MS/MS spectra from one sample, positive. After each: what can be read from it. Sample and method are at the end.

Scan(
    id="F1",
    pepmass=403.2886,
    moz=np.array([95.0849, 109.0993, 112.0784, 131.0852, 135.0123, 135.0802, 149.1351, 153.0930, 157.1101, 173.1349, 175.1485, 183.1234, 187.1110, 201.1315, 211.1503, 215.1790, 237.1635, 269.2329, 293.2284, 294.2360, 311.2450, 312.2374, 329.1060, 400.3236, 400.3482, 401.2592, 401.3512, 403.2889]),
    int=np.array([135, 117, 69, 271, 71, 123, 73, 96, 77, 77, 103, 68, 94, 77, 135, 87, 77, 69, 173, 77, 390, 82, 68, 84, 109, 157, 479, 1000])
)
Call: Low-mass fragments fit 131.0852 C10H11+. No formula scored well. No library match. Elutes at 400 s.

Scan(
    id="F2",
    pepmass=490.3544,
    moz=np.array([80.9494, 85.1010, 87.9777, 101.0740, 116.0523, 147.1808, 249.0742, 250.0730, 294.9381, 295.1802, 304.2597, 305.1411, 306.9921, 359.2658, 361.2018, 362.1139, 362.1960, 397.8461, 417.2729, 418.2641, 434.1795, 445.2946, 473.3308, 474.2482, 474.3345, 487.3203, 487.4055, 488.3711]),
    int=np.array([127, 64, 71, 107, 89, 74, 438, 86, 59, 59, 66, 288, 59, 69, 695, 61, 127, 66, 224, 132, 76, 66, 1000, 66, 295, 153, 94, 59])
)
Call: Tentative composition C29H48NO5+. Another ion of the same compound would help confirm this. Elutes at 495 s.

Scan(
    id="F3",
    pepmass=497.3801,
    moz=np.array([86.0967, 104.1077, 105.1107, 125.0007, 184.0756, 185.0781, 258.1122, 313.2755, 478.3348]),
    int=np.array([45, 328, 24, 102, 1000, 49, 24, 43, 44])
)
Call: Ion formula C25H55NO6P+; adduct and structure open. The selected precursor is its M+1 isotope peak. Elutes at 374 s.

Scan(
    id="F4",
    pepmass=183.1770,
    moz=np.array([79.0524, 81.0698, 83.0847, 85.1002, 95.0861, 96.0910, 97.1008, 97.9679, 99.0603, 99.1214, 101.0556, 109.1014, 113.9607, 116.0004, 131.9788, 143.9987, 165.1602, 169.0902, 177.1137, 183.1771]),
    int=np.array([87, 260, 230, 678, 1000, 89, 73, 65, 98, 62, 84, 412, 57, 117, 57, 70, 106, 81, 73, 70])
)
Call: No formula scored well. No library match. Elutes at 368 s.

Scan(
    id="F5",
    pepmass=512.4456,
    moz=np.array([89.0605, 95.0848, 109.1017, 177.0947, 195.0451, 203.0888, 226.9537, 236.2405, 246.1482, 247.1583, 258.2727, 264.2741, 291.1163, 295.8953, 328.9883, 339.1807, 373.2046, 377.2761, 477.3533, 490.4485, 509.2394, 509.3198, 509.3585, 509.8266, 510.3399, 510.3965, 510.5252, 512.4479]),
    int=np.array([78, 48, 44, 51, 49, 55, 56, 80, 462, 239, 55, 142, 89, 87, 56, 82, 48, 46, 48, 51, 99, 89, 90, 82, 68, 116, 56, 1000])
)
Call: Low-mass fragments fit 109.1017 C8H13+, 89.0605 C4H9O2+. Commonly read as 89.0605 (polyethylene glycol unit), though other structures fit. No formula scored well. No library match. Elutes at 616 s.

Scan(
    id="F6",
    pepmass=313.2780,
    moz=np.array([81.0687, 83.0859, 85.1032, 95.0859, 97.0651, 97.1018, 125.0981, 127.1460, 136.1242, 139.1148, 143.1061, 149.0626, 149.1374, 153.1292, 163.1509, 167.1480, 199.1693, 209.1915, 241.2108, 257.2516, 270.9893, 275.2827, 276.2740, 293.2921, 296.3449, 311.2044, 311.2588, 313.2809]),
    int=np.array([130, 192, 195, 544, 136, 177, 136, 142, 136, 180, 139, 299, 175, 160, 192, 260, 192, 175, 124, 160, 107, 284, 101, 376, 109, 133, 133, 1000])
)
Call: Low-mass fragments fit 97.1018 C7H13+, 95.0859 C7H11+, 83.0859 C6H11+. No formula scored well. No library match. Elutes at 419 s.

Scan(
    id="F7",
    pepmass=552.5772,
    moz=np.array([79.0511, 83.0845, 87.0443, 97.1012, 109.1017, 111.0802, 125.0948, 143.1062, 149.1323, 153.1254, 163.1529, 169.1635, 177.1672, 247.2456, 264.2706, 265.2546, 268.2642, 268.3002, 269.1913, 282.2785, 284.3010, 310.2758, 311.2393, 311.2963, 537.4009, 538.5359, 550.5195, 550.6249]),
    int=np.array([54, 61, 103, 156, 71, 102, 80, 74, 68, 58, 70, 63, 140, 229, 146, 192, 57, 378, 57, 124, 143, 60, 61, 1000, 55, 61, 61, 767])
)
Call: Low-mass fragments fit 109.1017 C8H13+, 97.1012 C7H13+, 87.0443 C4H7O2+. No formula scored well. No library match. Elutes at 562 s.

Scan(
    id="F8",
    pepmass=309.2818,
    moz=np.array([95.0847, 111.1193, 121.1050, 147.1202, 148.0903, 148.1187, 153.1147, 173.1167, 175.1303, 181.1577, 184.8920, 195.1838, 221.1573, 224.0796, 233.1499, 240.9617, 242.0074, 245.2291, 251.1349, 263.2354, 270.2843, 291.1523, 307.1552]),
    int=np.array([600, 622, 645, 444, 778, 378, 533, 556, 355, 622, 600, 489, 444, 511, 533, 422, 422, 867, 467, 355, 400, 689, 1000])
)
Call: Tentative composition C20H37O2+. This scan alone may not settle the call. Elutes at 590 s.

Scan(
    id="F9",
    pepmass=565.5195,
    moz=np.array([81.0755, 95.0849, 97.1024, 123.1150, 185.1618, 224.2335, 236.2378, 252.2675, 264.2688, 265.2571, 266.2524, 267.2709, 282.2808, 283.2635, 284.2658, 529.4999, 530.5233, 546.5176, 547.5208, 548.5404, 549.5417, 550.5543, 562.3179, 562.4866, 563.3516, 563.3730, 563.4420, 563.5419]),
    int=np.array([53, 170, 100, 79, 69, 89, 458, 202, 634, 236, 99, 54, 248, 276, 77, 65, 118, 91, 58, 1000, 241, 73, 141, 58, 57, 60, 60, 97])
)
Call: Main product ions: 529.4999 C36H65O2+, 283.2635 C18H35O2+, 97.1024 C7H13+, 95.0849 C7H11+. Tentative composition C36H69O4+. Much of the strong signal is not assigned to this ion. Elutes at 630 s.

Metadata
Source: Homo sapiens
Instrument: impact
Sample metadata: time: day 6; extract: ethanol-water (9:1); material: feces; method: C18 reverse phase, ESI positive, Maxis Impact HD; clinical group: healthy
Data set: Malawi Legume Study
